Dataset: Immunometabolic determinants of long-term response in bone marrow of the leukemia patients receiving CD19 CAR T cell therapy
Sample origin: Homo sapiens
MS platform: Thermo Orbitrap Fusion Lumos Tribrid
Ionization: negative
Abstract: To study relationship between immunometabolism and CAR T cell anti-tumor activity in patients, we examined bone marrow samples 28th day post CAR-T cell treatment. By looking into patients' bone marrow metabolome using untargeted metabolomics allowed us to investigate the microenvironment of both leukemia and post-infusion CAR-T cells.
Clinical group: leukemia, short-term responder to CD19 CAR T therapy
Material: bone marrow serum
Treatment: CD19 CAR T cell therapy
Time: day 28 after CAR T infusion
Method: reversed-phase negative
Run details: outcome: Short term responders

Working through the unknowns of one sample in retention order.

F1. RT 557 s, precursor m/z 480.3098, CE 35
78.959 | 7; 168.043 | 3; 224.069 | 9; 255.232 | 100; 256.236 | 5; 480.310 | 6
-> C23H47NO7P-; most likely C23H48NO7P as [M-H]-. No structure assigned. Class: Glycerophospholipids. The spectrum may be mixed.
Annotated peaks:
m/z 78.959 O3P-
m/z 224.069 C7H15NO5P-
m/z 255.232 C16H31O2-
m/z 480.310 C23H47NO7P- (precursor)
Candidates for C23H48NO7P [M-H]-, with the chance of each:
CCCCCCCCCCCCCCCC(=O)OCC(O)COP(=O)(O)OCCN(C)C: 30%
something else: 70%

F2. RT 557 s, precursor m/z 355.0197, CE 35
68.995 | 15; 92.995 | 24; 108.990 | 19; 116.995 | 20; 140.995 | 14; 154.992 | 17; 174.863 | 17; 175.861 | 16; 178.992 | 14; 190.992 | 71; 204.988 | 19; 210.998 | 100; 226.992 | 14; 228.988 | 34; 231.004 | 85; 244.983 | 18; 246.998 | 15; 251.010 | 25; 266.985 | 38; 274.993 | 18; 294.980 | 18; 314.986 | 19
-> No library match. Formula: undetermined. The spectrum may be mixed.

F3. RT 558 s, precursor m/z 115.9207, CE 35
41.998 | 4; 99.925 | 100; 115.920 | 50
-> Reads as inorganic or metal-containing ion. This scan alone may not settle the call.

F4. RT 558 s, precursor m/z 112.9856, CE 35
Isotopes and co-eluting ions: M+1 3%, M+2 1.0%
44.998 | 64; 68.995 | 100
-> [M-H]- of C2HF3O2, probably Trifluoroacetic acid, O=C(O)C(F)(F)F. Class: Carboxylic acids and derivatives.
Annotated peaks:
m/z 68.995 CF3- (CO2 lost)
Candidates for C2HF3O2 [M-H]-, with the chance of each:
Trifluoroacetic acid, O=C(O)C(F)(F)F: 81%
something else: 19%

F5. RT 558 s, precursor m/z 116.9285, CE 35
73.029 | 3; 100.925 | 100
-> Reads as inorganic or metal-containing ion.

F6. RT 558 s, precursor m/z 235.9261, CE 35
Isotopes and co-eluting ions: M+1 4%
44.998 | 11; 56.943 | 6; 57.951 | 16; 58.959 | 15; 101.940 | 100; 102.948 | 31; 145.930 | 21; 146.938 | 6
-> Reads as inorganic or metal-containing ion.

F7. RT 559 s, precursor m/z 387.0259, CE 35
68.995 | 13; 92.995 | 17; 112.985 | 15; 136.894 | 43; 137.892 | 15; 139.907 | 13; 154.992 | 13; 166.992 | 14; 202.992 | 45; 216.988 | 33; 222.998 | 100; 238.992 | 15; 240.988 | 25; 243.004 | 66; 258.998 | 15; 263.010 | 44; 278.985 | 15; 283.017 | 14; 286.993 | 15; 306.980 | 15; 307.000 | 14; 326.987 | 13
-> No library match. Formula: undetermined. The spectrum may be mixed.

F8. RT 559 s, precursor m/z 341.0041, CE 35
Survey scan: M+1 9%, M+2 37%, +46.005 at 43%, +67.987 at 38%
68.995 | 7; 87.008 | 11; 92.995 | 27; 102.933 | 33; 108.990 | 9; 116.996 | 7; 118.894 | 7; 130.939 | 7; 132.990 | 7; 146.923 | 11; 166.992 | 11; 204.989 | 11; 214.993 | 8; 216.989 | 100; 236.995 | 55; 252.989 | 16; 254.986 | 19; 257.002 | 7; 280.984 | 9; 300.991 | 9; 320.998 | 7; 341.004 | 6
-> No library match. Formula: undetermined.

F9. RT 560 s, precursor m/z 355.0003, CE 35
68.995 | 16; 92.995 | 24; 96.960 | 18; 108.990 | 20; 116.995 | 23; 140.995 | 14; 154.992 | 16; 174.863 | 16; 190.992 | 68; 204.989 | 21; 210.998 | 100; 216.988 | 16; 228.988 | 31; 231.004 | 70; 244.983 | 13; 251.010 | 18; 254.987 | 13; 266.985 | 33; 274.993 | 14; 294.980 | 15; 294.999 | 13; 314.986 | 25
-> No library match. Formula: undetermined. The spectrum may be mixed.

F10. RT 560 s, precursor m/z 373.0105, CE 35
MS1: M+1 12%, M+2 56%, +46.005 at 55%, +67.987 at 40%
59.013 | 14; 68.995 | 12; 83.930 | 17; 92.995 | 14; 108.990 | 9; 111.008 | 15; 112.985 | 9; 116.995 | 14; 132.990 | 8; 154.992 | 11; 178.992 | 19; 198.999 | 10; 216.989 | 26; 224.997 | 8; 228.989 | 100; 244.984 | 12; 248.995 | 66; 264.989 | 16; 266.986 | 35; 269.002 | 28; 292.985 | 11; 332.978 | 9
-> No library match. Formula: undetermined.

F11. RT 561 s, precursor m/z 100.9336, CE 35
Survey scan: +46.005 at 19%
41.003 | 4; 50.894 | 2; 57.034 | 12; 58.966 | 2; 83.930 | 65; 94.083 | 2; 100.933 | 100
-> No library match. Formula: undetermined.

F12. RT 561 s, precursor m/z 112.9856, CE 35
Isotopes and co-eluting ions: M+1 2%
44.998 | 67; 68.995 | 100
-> [M-H]- of C2HF3O2, probably Trifluoroacetic acid, O=C(O)C(F)(F)F. Class: Carboxylic acids and derivatives.
Annotated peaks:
m/z 68.995 CF3- (CO2 lost)
Candidates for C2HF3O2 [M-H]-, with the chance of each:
Trifluoroacetic acid, O=C(O)C(F)(F)F: 81%
something else: 19%

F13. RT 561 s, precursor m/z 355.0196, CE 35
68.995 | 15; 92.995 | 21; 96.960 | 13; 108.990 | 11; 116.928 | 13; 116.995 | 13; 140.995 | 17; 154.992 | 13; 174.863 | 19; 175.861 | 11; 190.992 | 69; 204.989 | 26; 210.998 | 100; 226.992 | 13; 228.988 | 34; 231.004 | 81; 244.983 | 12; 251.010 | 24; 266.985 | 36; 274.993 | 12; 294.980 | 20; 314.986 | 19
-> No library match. Formula: undetermined. The spectrum may be mixed.

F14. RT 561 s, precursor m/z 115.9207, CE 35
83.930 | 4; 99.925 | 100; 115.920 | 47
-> Reads as inorganic or metal-containing ion. This scan alone may not settle the call.

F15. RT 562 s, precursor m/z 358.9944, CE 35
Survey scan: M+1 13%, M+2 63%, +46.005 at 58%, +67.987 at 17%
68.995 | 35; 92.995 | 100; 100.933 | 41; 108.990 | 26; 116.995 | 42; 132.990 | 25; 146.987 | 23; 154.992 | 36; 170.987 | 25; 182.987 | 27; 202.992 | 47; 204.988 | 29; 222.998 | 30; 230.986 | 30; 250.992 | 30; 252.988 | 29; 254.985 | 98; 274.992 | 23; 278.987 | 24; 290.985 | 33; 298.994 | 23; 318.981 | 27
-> Reads as metal adduct ion.

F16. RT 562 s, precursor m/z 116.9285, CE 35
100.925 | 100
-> Reads as inorganic or metal-containing ion.

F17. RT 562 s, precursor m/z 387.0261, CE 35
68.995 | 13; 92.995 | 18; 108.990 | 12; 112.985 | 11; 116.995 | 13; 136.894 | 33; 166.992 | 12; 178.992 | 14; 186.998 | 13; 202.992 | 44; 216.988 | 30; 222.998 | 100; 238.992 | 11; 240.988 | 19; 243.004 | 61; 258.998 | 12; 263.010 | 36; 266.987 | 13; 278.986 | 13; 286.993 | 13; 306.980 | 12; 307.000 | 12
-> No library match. Formula: undetermined. The spectrum may be mixed.

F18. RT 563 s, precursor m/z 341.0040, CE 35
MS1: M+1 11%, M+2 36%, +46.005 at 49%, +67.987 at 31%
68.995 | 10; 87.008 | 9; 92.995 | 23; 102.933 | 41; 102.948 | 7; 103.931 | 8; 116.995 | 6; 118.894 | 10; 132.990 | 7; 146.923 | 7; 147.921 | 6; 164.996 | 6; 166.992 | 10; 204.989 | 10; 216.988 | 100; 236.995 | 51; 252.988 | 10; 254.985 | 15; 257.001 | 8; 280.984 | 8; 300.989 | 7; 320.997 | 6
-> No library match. Formula: undetermined.

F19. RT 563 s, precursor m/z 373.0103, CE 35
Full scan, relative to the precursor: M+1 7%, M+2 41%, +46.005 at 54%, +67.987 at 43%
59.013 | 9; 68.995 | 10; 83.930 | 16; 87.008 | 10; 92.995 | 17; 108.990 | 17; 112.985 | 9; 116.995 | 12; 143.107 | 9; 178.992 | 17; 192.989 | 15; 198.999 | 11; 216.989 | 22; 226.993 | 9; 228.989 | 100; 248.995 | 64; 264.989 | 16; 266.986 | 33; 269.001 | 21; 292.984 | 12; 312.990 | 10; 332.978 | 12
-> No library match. Formula: undetermined.

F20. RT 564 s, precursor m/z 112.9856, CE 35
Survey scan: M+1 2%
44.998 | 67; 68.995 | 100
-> [M-H]- of C2HF3O2, probably Trifluoroacetic acid, O=C(O)C(F)(F)F. Class: Carboxylic acids and derivatives.
Annotated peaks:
m/z 68.995 CF3- (CO2 lost)
Candidates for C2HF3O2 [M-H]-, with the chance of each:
Trifluoroacetic acid, O=C(O)C(F)(F)F: 81%
something else: 19%

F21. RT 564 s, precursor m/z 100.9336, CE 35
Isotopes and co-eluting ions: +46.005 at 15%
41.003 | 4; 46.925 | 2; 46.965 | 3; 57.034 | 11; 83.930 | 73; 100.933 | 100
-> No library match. Formula: undetermined.

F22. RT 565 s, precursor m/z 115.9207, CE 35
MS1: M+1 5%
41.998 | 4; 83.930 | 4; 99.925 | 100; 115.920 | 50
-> Reads as inorganic or metal-containing ion. This scan alone may not settle the call.
